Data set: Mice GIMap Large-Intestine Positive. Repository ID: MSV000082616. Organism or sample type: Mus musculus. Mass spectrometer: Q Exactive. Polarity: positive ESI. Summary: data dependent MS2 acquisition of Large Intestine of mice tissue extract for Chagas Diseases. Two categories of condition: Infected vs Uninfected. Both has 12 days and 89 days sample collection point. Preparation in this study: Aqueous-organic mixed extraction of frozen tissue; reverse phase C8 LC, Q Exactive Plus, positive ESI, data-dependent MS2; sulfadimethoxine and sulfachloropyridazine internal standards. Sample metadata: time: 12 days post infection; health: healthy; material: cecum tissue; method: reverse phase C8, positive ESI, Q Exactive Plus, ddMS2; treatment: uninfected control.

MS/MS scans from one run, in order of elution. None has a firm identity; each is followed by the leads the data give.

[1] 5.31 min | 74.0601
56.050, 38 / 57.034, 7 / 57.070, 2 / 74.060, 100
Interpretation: [M+H]+ of C3H7NO; best candidate, uncertain: Aminoacetone, CC(=O)CN. Confidence 0.52.
Chance of each structure for C3H7NO [M+H]+: Aminoacetone, CC(=O)CN: 0.52; none of these: 0.48

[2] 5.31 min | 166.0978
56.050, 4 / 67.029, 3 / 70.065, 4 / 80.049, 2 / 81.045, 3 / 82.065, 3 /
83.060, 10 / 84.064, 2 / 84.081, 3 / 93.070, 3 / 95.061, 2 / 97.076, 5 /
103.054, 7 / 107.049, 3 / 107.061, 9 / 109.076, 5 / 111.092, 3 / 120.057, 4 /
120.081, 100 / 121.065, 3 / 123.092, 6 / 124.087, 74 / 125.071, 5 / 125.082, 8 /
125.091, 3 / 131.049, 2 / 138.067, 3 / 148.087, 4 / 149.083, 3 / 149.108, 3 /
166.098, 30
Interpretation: Likely formula C8H11N3O ([M+H]+, ion C8H12N3O+).

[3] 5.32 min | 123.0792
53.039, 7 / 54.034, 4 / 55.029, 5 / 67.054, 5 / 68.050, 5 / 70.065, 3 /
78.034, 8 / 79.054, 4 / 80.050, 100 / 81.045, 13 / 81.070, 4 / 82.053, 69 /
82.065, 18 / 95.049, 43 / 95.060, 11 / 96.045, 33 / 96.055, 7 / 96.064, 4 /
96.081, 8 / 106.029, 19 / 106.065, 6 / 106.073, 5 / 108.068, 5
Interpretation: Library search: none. No formula scored well. Small ions: 95.060 C5H7N2+, 95.049 C6H7O+, 82.065 C5H8N+, 81.045 C4H5N2+, 80.050 C5H6N+.

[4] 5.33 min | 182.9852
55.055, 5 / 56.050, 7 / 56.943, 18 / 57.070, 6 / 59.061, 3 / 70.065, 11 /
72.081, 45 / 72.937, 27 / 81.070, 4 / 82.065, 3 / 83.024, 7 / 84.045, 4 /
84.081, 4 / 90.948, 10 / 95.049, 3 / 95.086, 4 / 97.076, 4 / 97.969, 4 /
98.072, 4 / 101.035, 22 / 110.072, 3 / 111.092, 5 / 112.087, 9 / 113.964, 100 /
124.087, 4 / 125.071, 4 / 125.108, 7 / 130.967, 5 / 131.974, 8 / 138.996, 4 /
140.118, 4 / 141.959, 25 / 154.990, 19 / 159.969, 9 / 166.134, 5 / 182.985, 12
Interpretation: Likely iron adduct ion: FeC5H7N2O2+. Confidence 0.89.

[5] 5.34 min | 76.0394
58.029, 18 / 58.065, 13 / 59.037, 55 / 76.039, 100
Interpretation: Likely formula C2H5NO2 ([M+H]+, ion C2H6NO2+). Confidence 0.99.
Chance of each structure for C2H5NO2 [M+H]+: aci-nitroethane, CC=[N+]([O-])O: 0.22; Acetohydroxamic acid, CC(=O)NO: 0.11; N-hydroxy-N-methylformamide, CN(O)C=O: 0.04; N-methoxymethanimine oxide, C=[N+]([O-])OC: 0.03; none of these: 0.60

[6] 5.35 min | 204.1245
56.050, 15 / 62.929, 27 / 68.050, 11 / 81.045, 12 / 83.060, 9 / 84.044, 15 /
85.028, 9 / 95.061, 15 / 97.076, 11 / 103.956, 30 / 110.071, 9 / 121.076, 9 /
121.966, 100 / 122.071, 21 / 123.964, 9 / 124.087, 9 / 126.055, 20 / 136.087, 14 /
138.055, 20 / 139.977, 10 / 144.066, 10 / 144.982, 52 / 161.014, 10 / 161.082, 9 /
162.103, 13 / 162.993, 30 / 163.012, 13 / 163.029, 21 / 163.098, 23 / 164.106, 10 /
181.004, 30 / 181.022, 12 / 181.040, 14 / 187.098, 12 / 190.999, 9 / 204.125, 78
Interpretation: Best ion formula, uncertain: C10H14N5+. A better scan would help confirm this. Much of the strong signal is not assigned to this ion.

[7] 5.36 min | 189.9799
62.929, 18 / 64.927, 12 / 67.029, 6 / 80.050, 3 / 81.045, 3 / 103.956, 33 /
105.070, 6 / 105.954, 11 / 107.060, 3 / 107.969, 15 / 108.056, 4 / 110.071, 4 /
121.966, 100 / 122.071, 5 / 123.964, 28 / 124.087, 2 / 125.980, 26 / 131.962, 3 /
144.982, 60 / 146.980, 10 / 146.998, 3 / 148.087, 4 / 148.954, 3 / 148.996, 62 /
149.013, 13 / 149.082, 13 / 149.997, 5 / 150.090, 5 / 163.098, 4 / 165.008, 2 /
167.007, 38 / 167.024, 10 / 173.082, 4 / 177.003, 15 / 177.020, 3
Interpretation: Reads as inorganic or metal-containing ion. A better scan would help confirm this. Confidence 0.78.

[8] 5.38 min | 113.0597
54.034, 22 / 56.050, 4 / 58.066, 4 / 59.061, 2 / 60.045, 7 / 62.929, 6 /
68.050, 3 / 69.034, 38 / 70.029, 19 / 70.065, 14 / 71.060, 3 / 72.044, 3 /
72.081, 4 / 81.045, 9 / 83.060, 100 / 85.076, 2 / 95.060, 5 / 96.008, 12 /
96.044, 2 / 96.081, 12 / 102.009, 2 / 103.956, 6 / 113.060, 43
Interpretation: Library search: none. No formula scored well. Small ions: 83.060 C4H7N2+, 81.045 C4H5N2+, 70.029 C3H4NO+, 69.034 C4H5O+, 54.034 C3H4N+.
